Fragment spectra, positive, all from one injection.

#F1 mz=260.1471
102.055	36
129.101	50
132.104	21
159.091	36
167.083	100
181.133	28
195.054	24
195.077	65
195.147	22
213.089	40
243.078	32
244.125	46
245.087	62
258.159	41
Best ion formula, uncertain: C12H22NO5+. A better scan would help confirm this. Some main peaks are unassigned, so the spectrum may be mixed. RT 1.4 min.

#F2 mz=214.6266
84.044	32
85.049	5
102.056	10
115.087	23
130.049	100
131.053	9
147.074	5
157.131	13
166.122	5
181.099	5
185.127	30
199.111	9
Unassigned. RT 1.7 min.

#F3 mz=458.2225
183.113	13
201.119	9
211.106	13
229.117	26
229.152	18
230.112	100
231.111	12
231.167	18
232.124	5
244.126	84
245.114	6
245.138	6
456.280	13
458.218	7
C19H32N5O8+; most likely C19H31N5O8 as [M+H]+. No structure assigned. Estimated probability 0.77. RT 1.4 min.
Structure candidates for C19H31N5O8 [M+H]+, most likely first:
- CC(C)C(NC(=O)C(N)CCC(=O)O)C(=O)N1CCCC1C(=O)NC(CC(N)=O)C(=O)O (in silico) 0.16
- not listed 0.84
Peaks:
- 245.114 C10H17N2O5+
- 231.167 C11H23N2O3+
- 230.112 C9H16N3O4+
- 229.152 C11H21N2O3+
- 229.117 C10H17N2O4+
- 183.113 C9H15N2O2+

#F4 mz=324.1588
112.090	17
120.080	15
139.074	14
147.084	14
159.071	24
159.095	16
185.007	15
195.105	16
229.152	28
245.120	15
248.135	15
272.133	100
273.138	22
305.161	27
Best ion formula, uncertain: C20H22NO3+. Some main peaks are unassigned, so the spectrum may be mixed. RT 1.3 min.

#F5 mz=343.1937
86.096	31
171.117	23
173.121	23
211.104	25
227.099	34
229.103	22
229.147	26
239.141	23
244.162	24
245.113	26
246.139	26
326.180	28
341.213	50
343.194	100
Best ion formula, uncertain: C15H27N4O5+. A better scan would help confirm this. Estimated probability 0.59. RT 1.3 min.
Peaks:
- 343.194 precursor
- 245.113 C10H17N2O5+ (C5H10N2 lost)
- 239.141 C12H19N2O3+
- 211.104 C5H15N4O5+
- 171.117 C13H15+
- 86.096 C5H12N+

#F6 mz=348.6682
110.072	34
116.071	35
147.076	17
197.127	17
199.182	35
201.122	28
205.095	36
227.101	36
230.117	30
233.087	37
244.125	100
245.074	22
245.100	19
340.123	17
By mass alone: 116.071 C5H10NO2+. RT 1.7 min.

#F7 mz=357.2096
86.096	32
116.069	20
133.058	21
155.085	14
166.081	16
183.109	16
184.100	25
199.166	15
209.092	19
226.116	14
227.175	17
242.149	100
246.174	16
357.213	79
By mass alone: 116.069 C5H10NO2+, 86.096 C5H12N+. RT 1.3 min.

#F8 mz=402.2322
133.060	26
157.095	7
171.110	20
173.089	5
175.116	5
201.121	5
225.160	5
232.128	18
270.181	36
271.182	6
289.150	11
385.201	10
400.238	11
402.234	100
C17H32N5O6+; most likely C17H31N5O6 as [M+H]+. No structure assigned. A better scan would help confirm this. Estimated probability 0.75. RT 1.5 min.
Peaks:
- 402.234 precursor
- 289.150 C11H21N4O5+
- 270.181 C13H24N3O3+
- 232.128 C9H18N3O4+
- 225.160 C12H21N2O2+
- 133.060 C4H9N2O3+

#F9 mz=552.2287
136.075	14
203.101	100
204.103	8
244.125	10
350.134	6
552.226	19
[M+H]+ of C24H33N5O10; a weak lead is CC(NC(=O)C(N)CC(=O)O)C(=O)NC(Cc1ccc(O)cc1)C(=O)N1CCCC1C(=O)NC(CO)C(=O)O or something close to it. Class: Polypeptides. Estimated probability 0.53. RT 1.6 min.
Structure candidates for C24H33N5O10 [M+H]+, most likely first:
- CC(NC(=O)C(N)CC(=O)O)C(=O)NC(Cc1ccc(O)cc1)C(=O)N1CCCC1C(=O)NC(CO)C(=O)O 0.53
- not listed 0.47
Peaks:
- 552.226 precursor
- 244.125 C5H18N5O6+
- 136.075 C8H10NO+

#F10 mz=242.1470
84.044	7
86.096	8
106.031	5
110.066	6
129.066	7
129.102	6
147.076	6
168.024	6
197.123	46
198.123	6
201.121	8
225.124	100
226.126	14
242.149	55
Best ion formula, uncertain: C11H20N3O3+. A better scan would help confirm this. Estimated probability 0.79. RT 1.6 min.
Peaks:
- 242.149 precursor
- 225.124 C11H17N2O3+ (NH3 lost)
- 201.121 C9H17N2O3+ (C2H3N lost)
- 147.076 C5H11N2O3+ (C6H9N lost)
- 129.102 C6H13N2O+
- 129.066 C5H9N2O2+
- 86.096 C5H12N+
- 84.044 C4H6NO+

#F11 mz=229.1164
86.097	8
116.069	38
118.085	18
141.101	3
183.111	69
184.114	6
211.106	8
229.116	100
[M+H]+ of C10H16N2O4; a weak lead is Pyroglutamylvaline, CC(C)C(NC(=O)C1CCC(=O)N1)C(=O)O or something close to it. Class: Carboxylic acids and derivatives. Estimated probability 0.51. RT 1.5 min.
Structure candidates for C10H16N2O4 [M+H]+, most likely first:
- Pyroglutamylvaline, CC(C)C(NC(=O)C1CCC(=O)N1)C(=O)O 0.31
- 3-(3,6-dioxo-5-propan-2-ylpiperazin-2-yl)propanoic acid, CC(C)C1NC(=O)C(CCC(=O)O)NC1=O 0.11
- not listed 0.58
Peaks:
- 229.116 precursor
- 211.106 C10H15N2O3+ (H2O lost)
- 183.111 C9H15N2O2+ (CH2O2 lost)
- 141.101 C7H13N2O+ (C3H4O3 lost)
- 118.085 C5H12NO2+
- 116.069 C5H10NO2+
- 86.097 C5H12N+

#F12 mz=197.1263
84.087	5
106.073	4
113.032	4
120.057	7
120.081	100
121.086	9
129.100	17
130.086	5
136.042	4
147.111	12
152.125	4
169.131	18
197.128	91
Best ion formula, uncertain: C10H17N2O2+. A better scan would help confirm this. Estimated probability 0.88. RT 1.6 min.
Structure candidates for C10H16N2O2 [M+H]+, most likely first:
- N-(2-oxoazepan-3-yl)but-2-enamide, CC=CC(=O)NC1CCCCNC1=O 0.13
- not listed 0.87
Peaks:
- 197.128 precursor
- 147.111 C6H15N2O2+ (C4H2 lost)
- 130.086 C6H12NO2+ (C4H5N lost)
- 129.100 C6H13N2O+ (C4H4O lost)
- 120.081 C8H10N+ (C2H7NO2 lost)

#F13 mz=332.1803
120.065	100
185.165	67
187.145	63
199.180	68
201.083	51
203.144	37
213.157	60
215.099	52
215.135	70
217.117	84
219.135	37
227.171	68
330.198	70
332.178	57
By mass alone: 120.065 C4H10NO3+. RT 1.4 min.

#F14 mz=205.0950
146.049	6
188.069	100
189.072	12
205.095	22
Tentatively Tryptophan, NC(Cc1c[nH]c2ccccc12)C(=O)O (C11H12N2O2, [M+H]+). A better scan would help confirm this. Estimated probability 0.69. RT 1.4 min.
Structure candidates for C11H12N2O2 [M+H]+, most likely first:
- Tryptophan, NC(Cc1c[nH]c2ccccc12)C(=O)O 0.69
- not listed 0.31
Peaks:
- 205.095 precursor
- 188.069 C11H10NO2+ (NH3 lost)

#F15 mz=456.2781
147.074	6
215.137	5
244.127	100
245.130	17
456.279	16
C21H38N5O6+; most likely C21H37N5O6 as [M+H]+. No structure assigned. Estimated probability 0.74. RT 1.7 min.
Structure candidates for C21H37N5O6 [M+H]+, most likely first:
- CCC(C)C(N)C(=O)NC(C(=O)N1CCCC1C(=O)NC(CCC(N)=O)C(=O)O)C(C)C (in silico) 0.06
- CC(C)CC(N)C(=O)NC(C(=O)N1CCCC1C(=O)NC(CCC(N)=O)C(=O)O)C(C)C (in silico) 0.04
- not listed 0.90

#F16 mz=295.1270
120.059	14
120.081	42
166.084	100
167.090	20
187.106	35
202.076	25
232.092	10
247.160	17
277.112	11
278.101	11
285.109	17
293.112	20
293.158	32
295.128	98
Tentatively Glutamylphenylalanine, NC(CCC(=O)NC(Cc1ccccc1)C(=O)O)C(=O)O (C14H18N2O5, [M+H]+). Class: Carboxylic acids and derivatives. Estimated probability 0.58. RT 1.5 min.
Structure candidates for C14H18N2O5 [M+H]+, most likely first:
- Glutamylphenylalanine, NC(CCC(=O)NC(Cc1ccccc1)C(=O)O)C(=O)O 0.58
- CC(=O)NC(CO)C(=O)NC(Cc1ccccc1)C(=O)O 0.08
- 4-amino-4-[(1-carboxy-2-phenylethyl)carbamoyl]butanoic acid, NC(CCC(=O)O)C(=O)NC(Cc1ccccc1)C(=O)O 0.05
- not listed 0.29
Peaks:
- 295.128 precursor
- 278.101 C14H16NO5+ (NH3 lost)
- 187.106 C8H15N2O3+
- 120.081 C8H10N+

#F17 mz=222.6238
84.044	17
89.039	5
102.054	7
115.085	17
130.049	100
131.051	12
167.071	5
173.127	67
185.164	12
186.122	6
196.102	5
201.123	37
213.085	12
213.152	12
No confident match or formula. RT 1.5 min.

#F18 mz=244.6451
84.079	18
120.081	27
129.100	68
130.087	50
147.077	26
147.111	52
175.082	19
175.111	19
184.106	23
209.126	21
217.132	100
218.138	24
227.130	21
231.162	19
Unknown. RT 1.4 min.

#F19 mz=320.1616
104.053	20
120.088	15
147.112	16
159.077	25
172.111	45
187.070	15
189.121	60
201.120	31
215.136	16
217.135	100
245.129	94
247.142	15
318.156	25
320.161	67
C13H26N3O4S+; most likely C13H25N3O4S as [M+H]+. No structure assigned. Class: Carboxylic acids and derivatives. A better scan would help confirm this. Estimated probability 0.93. RT 1.5 min.
Structure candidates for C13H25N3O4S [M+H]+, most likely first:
- Met-Leu-Gly, CSCCC(N)C(=O)NC(CC(C)C)C(=O)NCC(=O)O 0.10
- Met-Ile-Gly, CCC(C)C(NC(=O)C(N)CCSC)C(=O)NCC(=O)O 0.10
- not listed 0.80
Peaks:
- 245.129 C11H21N2O2S+ (C2H5NO2 lost)
- 189.121 C8H17N2O3+
- 187.070 C7H11N2O4+
- 172.111 C12H14N+
- 159.077 C6H11N2O3+
- 147.112 C6H15N2O2+
- 104.053 C4H10NS+

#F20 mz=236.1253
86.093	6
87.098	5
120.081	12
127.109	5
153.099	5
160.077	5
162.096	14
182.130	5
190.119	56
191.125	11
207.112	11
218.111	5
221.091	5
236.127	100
The ion is C13H18NO3+. A better scan would help confirm this. RT 1.5 min.

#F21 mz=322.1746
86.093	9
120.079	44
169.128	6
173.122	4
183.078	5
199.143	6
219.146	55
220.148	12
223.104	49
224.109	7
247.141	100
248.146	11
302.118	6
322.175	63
Best ion formula, uncertain: C16H24N3O4+. A better scan would help confirm this. Some main peaks are unassigned, so the spectrum may be mixed. RT 1.7 min.

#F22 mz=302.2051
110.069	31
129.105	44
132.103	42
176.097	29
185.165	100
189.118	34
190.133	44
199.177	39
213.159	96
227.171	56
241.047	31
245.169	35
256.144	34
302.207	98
Unknown. RT 1.4 min.

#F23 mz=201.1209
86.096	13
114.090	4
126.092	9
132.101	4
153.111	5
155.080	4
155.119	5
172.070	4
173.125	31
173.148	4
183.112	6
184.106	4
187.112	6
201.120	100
Best ion formula, uncertain: C9H17N2O3+. A better scan would help confirm this. RT 1.3 min.

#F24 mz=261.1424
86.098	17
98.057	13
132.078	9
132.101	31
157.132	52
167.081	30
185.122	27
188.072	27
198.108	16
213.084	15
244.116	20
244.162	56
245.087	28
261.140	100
Mass differences fit NH3 to 244.116, C5H7NO3 to 132.101. By mass alone: 86.098 C5H12N+. RT 1.6 min.

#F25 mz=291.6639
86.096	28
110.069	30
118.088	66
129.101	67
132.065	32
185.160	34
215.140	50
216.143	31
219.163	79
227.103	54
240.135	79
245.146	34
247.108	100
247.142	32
By mass alone: 86.096 C5H12N+. RT 1.5 min.

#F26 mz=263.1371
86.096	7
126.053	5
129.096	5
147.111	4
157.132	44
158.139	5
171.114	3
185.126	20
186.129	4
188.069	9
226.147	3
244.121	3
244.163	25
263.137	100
By mass alone: 147.111 C6H15N2O2+, 86.096 C5H12N+. RT 1.4 min.

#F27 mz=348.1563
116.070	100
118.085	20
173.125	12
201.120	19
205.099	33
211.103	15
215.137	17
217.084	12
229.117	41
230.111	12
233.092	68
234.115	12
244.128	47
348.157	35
C14H26N3O5S+; most likely C14H25N3O5S as [M+H]+. No structure assigned. A better scan would help confirm this. Estimated probability 0.92. RT 1.3 min.
Structure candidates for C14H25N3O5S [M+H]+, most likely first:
- Thr-Met-Pro, CSCCC(NC(=O)C(N)C(C)O)C(=O)N1CCCC1C(=O)O 0.39
- not listed 0.61
Peaks:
- 348.157 precursor
- 244.128 C10H18N3O4+
- 230.111 C9H16N3O4+
- 229.117 C10H17N2O4+
- 215.137 C10H19N2O3+
- 205.099 C8H17N2O2S+
- 118.085 C5H12NO2+
- 116.070 C5H10NO2+

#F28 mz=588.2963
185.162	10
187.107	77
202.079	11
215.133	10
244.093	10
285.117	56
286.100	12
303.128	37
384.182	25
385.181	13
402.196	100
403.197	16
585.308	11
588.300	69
Best ion formula, uncertain: C24H42N7O10+. Estimated probability 0.78. RT 1.3 min.
Peaks:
- 588.300 precursor
- 187.107 C8H15N2O3+

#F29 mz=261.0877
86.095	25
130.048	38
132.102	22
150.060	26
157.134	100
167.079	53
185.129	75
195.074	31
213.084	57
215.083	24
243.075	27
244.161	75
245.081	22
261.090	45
Best ion formula, uncertain: C10H17N2O4S+. A better scan would help confirm this. RT 1.3 min.

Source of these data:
Source: Staphylococcus warneri
Acquired on: maXis
Extract: methanol
Medium: Tryptic Soy Broth
Setting: healthy human skin isolate
Material: bacterial culture supernatant extract
Study: Staphylococcus healthy skin isolates
